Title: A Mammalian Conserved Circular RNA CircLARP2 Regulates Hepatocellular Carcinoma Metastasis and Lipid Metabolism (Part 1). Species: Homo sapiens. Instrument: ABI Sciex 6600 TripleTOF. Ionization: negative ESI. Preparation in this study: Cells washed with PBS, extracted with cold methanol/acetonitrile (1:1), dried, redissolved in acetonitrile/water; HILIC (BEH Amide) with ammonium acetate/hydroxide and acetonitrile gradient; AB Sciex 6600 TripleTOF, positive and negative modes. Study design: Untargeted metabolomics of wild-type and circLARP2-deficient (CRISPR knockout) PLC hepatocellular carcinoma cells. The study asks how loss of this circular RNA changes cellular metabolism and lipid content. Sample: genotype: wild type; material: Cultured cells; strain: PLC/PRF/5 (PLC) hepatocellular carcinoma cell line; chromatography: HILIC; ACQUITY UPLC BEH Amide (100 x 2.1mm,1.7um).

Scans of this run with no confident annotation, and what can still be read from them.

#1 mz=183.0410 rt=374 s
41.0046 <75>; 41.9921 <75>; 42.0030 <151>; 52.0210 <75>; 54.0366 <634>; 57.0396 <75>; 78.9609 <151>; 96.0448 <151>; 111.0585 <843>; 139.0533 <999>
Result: Tentative composition C7H7N2O4-. A better scan would help confirm this. Much of the strong signal is not assigned to this ion.

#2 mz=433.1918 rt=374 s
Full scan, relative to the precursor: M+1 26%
113.0352 <48> [C4H5N2O2-]; 116.0715 <999> [C5H10NO2-]; 131.0464 <30>; 169.0952 <20>; 181.0556 <20>; 196.0719 <139> [C8H10N3O3-]; 213.0850 <167> [C4H13N4O6-]; 230.1167 <31>; 313.1518 <257>; 433.1967 <36> [C17H29N4O9- precursor]
Result: Ion C17H29N4O9-, likely [M-H]- of C17H30N4O9; structure open. (p = 0.74)

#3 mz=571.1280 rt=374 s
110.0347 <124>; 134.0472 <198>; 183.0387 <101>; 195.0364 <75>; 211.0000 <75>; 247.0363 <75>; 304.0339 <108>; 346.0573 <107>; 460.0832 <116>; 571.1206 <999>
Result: Candidate ion formulas, none certain: C19H24N8O11P- (100% of fragment height). Fragments with one fitting formula: 110.0347 C4H4N3O-.

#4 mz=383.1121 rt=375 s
74.9880 <40>; 78.9572 <40>; 86.9876 <67>; 114.0533 <40>; 134.0488 <999>; 152.9999 <40>; 168.0389 <40>; 188.0378 <67> [C7H10NO3S- loss of C7H9N5O2]; 242.0747 <67> [C13H12N3S- loss of CH7N3O5]; 383.1077 <40>
Result: [M-H]- of C14H20N6O5S; probably S-adenosylhomocysteine, Nc1ncnc2c1ncn2C1OC(CSCCC(N)C(=O)O)C(O)C1O or a near isomer. A better scan would help confirm this. (p = 0.83).
Chance of each structure for C14H20N6O5S [M-H]-: S-adenosylhomocysteine, Nc1ncnc2c1ncn2C1OC(CSCCC(N)C(=O)O)C(O)C1O, p=0.31 | Nc1ncnc2c1ncn2C1OC(C(S)CCC(N)C(=O)O)C(O)C1O, p=0.04 | none of these, p=0.65

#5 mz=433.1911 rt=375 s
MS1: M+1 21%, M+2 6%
113.0382 <66> [C9H5-]; 116.0715 <999> [C5H10NO2-]; 117.0758 <32>; 134.0504 <44>; 181.0556 <40>; 196.0699 <116>; 213.0870 <215> [C9H13N2O4-]; 230.1125 <32>; 313.1517 <180>; 433.1907 <56> [C17H29N4O9- precursor]
Result: Ion C17H29N4O9-, likely [M-H]- of C17H30N4O9; structure open. (p = 0.73)

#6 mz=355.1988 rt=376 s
58.0297 <174> [C2H4NO-]; 78.9559 <58>; 96.9669 <116>; 96.9752 <116>; 114.0548 <999>; 181.0953 <232>; 183.1452 <116>; 187.1083 <116> [C8H15N2O3- loss of C8H12N2O2]; 198.1235 <174> [C9H16N3O2- loss of C7H11NO3]; 269.1905 <232>
Result: Tentative composition C16H27N4O5-. A better scan would help confirm this. (p = 0.71)

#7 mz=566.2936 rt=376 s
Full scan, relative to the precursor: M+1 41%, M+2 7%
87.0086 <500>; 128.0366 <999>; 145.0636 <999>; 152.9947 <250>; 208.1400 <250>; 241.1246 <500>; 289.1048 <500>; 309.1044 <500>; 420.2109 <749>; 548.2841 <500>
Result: Precursor loses H2O to 548.2841. Fragments with one fitting formula: 87.0086 C3H3O3-.

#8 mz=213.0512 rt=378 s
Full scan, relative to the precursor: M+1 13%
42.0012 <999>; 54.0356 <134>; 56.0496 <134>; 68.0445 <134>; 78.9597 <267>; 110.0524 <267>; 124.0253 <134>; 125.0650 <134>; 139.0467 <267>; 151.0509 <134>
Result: Fragments with one fitting formula: 56.0496 C3H6N-, 54.0356 C3H4N-.

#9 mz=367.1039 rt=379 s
125.0225 <6>; 145.1009 <5> [C11H13-]; 161.0424 <7>; 179.0533 <15>; 187.0411 <57> [C11H7O3- loss of C6H12O6]; 189.0566 <14> [C11H9O3- loss of C6H10O6]; 205.0500 <47> [C11H9O4- loss of C6H10O5]; 349.0935 <14> [C17H17O8- loss of H2O]; 367.1041 <999> [C17H19O9- precursor]
Result: [M-H]- of C17H20O9; a weak lead is CC(=O)OC1C(O)C(CO)OC(O)C1OC(=O)C=Cc1ccc(O)cc1 or something close to it. A better scan would help confirm this. (p = 0.69).
Chance of each structure for C17H20O9 [M-H]-: CC(=O)OC1C(O)C(CO)OC(O)C1OC(=O)C=Cc1ccc(O)cc1, p=0.32 | CC(=O)OC1C(O)OC(CO)C(OC(=O)C=Cc2ccc(O)cc2)C1O, p=0.04 | none of these, p=0.64

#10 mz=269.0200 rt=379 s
71.0122 <161> [CH4NaO2- loss of C7H6N2O3S]; 84.0459 <161> [C4H6NO- loss of C4H4NNaO4S]; 85.0278 <129> [C2H6NaO2- loss of C6H4N2O3S]; 87.0125 <999>; 99.0101 <309> [C4H3O3- loss of C4H7N2NaO2S]; 100.0025 <702>; 101.0252 <161> [C4H5O3- loss of C4H5N2NaO2S]; 123.9987 <473>; 128.0366 <306> [C5H6NO3- loss of C3H4NNaO2S]; 179.0402 <348>
Result: Ion C8H10N2NaO5S-, likely [M+Na-2H]- of C8H12N2O5S; structure open. This ion alone may not settle the call. (p = 0.89)

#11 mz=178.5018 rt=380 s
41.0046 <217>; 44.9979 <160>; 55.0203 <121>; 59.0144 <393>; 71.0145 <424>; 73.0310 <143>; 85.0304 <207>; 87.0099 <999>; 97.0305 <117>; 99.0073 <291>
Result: Not annotated. The spectrum may be mixed.

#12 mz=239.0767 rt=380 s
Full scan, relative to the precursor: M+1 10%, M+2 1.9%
59.0133 <999> [C2H3O2- loss of C6H12O6]; 71.0157 <43>; 73.0298 <35>; 85.0278 <56>; 87.0086 <284> [C3H3O3- loss of C5H12O5]; 99.0073 <65> [C4H3O3- loss of C4H12O5]; 117.0181 <58> [C4H5O4- loss of C4H10O4]; 125.0241 <49> [C6H5O3- loss of C2H10O5]; 161.0460 <207> [C6H9O5- loss of C2H6O3]; 179.0571 <175> [C6H11O6- loss of C2H4O2]
Result: [M+CH3COO]- of C6H12O6; probably myo-Inositol, OC1C(O)C(O)C(O)C(O)C1O or a near isomer. (p = 0.71).
Chance of each structure for C6H12O6 [M+CH3COO]-: myo-Inositol, OC1C(O)C(O)C(O)C(O)C1O, p=0.71 | none of these, p=0.29

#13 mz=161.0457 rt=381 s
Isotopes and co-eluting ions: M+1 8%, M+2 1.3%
41.0037 <230> [C2HO- loss of C4H8O4]; 41.9994 <192>; 43.0190 <153> [C2H3O- loss of C4H6O4]; 44.9978 <153> [CHO2- loss of C5H8O3]; 55.0171 <192>; 57.0343 <999> [C3H5O- loss of C3H4O4]; 59.0165 <505>; 71.0145 <192> [C3H3O2- loss of C3H6O3]; 85.0277 <153>; 99.0478 <153>
Result: Tentative composition C6H9O5-. May be an in-source fragment. (p = 0.78)

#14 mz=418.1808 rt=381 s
59.0165 <144>; 89.0281 <99>; 100.0418 <199> [C4H6NO2-]; 101.0252 <124> [C4H5O3-]; 119.0345 <124> [C4H7O4-]; 123.0569 <99> [C6H7N2O-]; 154.0637 <99>; 179.0513 <124> [C13H7O-]; 179.0851 <99> [C14H11-]; 197.0903 <999>
Result: Ion C17H28N3O9-, likely [M-H]- of C17H29N3O9; structure open. (p = 0.78).
Chance of each structure for C17H29N3O9 [M-H]-: CC(=O)NC1C(OC(C)C(N)C(=O)N2CCCC2C(=O)O)OC(CO)C(O)C1O (in silico), p=0.11 | CC(=O)NC1C(OC(C)C(NC(=O)C2CCCN2)C(=O)O)OC(CO)C(O)C1O (in silico), p=0.07 | none of these, p=0.82

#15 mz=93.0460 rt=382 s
40.0235 <999>; 65.0133 <999> [C3HN2- loss of C2H4]; 66.0278 <500>; 66.0336 <500> [C4H4N- loss of HCN]; 93.0460 <999> [C5H5N2- precursor]
Result: Composition C5H5N2-; not identified further. May be an in-source fragment. (p = 0.99)

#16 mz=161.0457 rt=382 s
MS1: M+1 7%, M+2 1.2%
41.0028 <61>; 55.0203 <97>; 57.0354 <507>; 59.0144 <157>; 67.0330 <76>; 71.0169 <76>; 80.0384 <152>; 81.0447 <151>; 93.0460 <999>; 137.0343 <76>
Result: Composition C6H9O5-; not identified further. A better scan would help confirm this. Much of the strong signal is not assigned to this ion.

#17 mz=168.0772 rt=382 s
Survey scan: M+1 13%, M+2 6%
41.9994 <999> [CNO- loss of C6H10N2O]; 44.9969 <500> [CHO2- loss of C6H9N3]; 71.0074 <500>; 72.0067 <999>; 78.9635 <999>; 107.0615 <999> [C6H7N2- loss of CH3NO2]; 151.0510 <500> [C7H7N2O2- loss of NH3]; 168.0772 <500> [C7H10N3O2- precursor]
Result: Tentatively 1-Methyl-L-histidine, Cn1cnc(CC(N)C(=O)O)c1 (C7H11N3O2, [M-H]-). (p = 0.52).
Chance of each structure for C7H11N3O2 [M-H]-: 1-Methyl-L-histidine, Cn1cnc(CC(N)C(=O)O)c1, p=0.52 | 3-methylhistidine, Cn1cncc1CC(N)C(=O)O, p=0.21 | 2-amino-3-(4-methylimidazol-4-yl)propanoic acid, CC1(CC(N)C(=O)O)C=NC=N1, p=0.05 | 2-amino-3-(1,2-dihydropyrazin-6-yl)propanoic acid, NC(CC1=CN=CCN1)C(=O)O, p=0.03 | none of these, p=0.19

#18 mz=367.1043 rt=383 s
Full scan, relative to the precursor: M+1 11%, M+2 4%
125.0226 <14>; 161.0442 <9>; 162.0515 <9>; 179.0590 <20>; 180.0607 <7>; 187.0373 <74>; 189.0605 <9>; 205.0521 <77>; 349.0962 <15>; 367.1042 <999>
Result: Precursor loses H2O to 349.0962, C6H10O5 to 205.0521.

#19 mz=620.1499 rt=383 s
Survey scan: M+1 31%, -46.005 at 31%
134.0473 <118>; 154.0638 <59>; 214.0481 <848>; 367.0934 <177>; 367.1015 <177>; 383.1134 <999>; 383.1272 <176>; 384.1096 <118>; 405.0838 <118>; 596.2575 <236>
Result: Candidate ion formulas, none certain: C28H31NO13P- (82% of fragment height).

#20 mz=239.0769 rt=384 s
59.0133 <999> [C2H3O2- loss of C6H12O6]; 71.0145 <46> [C3H3O2- loss of C5H12O6]; 85.0304 <51> [C4H5O2- loss of C4H10O6]; 87.0086 <247> [C3H3O3- loss of C5H12O5]; 99.0074 <55> [C4H3O3- loss of C4H12O5]; 101.0239 <36>; 117.0166 <54>; 125.0226 <41>; 161.0442 <199> [C6H9O5- loss of C2H6O3]; 179.0553 <160> [C6H11O6- loss of C2H4O2]
Result: [M+CH3COO]- of C6H12O6; probably myo-Inositol, OC1C(O)C(O)C(O)C(O)C1O or a near isomer. Class: Organooxygen compounds. (p = 0.71).
Chance of each structure for C6H12O6 [M+CH3COO]-: myo-Inositol, OC1C(O)C(O)C(O)C(O)C1O, p=0.71 | none of these, p=0.29

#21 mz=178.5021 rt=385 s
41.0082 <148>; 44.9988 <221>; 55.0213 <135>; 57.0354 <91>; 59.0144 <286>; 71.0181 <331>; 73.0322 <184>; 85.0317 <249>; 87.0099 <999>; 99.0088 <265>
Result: Unassigned. The spectrum may be mixed.

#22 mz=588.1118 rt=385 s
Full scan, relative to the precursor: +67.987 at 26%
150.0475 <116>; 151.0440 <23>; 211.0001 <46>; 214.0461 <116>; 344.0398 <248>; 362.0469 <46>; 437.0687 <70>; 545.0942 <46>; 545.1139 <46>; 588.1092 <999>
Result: Tentative composition C19H23N7O13P-. (p = 0.51).
Chance of each structure for C19H24N7O13P [M-H]-: Nc1nc2c(ncn2C2OC(CO)C(OP(=O)(O)OCC3OC(n4ccc(=O)[nH]c4=O)C(O)C3O)C2O)c(=O)[nH]1, p=0.34 | Nc1nc2c(ncn2C2OC(COP(=O)(O)OC3C(CO)OC(n4ccc(=O)[nH]c4=O)C3O)C(O)C2O)c(=O)[nH]1, p=0.06 | N=c1nc(O)c2ncn(C3OC(COP(=O)(O)OC4C(O)C(CO)OC4n4ccc(O)nc4=O)C(O)C3O)c2[nH]1, p=0.05 | none of these, p=0.55

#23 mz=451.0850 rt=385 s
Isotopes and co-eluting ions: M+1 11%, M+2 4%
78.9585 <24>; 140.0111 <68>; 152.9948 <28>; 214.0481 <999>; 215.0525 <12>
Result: Tentative composition C10H26N2NaO12P2-. This ion alone may not settle the call. (p = 0.74)

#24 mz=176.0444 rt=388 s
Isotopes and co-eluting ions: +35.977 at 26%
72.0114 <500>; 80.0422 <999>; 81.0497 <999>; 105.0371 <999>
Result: Tentative composition C6H7N3NaO2-. This ion alone may not settle the call. Much of the strong signal is not assigned to this ion.

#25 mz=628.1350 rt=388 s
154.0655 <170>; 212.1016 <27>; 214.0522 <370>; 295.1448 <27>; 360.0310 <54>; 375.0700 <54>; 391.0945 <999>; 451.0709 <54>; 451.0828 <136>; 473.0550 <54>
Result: Candidate ion formulas, none certain: C29H26NO15- (89% of fragment height).

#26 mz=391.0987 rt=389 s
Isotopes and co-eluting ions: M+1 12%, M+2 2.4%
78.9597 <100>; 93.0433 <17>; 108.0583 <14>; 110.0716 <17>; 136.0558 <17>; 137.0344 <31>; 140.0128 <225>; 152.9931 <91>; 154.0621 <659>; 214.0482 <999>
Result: Candidate ion formulas, none certain: C17H20N4O3PS- (100% of fragment height).

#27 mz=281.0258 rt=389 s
59.0144 <200> [C2H3O2-]; 64.9488 <200>; 74.0105 <599>; 78.9610 <400>; 86.0271 <400>; 136.0558 <400>; 137.0344 <599> [C6H5N2O2- loss of C2H8O3S2]; 139.0021 <400>; 154.0604 <999>; 162.0193 <400>
Result: Tentatively n-monoacetylcystine, CC(=O)NC(CSSCC(N)C(=O)O)C(=O)O (C8H14N2O5S2, [M-H]-). (p = 0.56).
Chance of each structure for C8H14N2O5S2 [M-H]-: n-monoacetylcystine, CC(=O)NC(CSSCC(N)C(=O)O)C(=O)O, p=0.56 | none of these, p=0.44

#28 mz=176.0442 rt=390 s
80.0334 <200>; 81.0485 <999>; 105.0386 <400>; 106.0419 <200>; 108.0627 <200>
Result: Composition C6H7N3NaO2-; not identified further. This ion alone may not settle the call. Much of the strong signal is not assigned to this ion.

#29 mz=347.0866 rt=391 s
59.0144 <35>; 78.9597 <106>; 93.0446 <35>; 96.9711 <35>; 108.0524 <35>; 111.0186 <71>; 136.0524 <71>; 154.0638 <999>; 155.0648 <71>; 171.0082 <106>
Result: Candidate ion formulas, none certain: C10H16N6O6P- (91% of fragment height). Fragments with one fitting formula: 111.0186 C4H3N2O2-.

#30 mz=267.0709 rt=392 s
57.0375 <97>; 59.0155 <97>; 71.0122 <49>; 85.0278 <97>; 87.0086 <999> [C3H3O3- loss of C6H12O6]; 101.0224 <49>; 129.0163 <146>; 179.0571 <49> [C6H11O6- loss of C3H4O3]; 182.9228 <49>
Result: Tentative composition C9H15O9-. This ion alone may not settle the call. (p = 0.83)

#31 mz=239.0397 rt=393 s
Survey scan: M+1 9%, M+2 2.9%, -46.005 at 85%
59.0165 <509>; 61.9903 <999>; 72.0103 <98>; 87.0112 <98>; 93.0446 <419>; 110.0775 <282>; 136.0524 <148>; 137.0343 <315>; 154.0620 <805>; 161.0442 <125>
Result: Composition C7H11O9-; not identified further. This ion alone may not settle the call. Much of the strong signal is not assigned to this ion.

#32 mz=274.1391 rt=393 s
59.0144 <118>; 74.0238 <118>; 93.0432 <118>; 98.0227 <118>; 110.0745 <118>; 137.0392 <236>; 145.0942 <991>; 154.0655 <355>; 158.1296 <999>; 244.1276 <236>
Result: Composition C11H20N3O5-; not identified further. A better scan would help confirm this.

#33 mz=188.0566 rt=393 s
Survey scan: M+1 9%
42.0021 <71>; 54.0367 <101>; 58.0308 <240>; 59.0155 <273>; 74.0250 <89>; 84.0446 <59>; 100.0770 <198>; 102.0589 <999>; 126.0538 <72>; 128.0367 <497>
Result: Tentative composition C7H10NO5-. This ion alone may not settle the call. Much of the strong signal is not assigned to this ion.

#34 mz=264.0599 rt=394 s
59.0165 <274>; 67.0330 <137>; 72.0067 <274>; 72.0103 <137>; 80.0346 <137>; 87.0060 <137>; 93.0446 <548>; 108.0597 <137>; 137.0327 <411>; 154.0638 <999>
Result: Candidate ion formulas, none certain: C11H10N3O5- (70% of fragment height). Fragments with one fitting formula: 72.0103 C2H2NO2-.
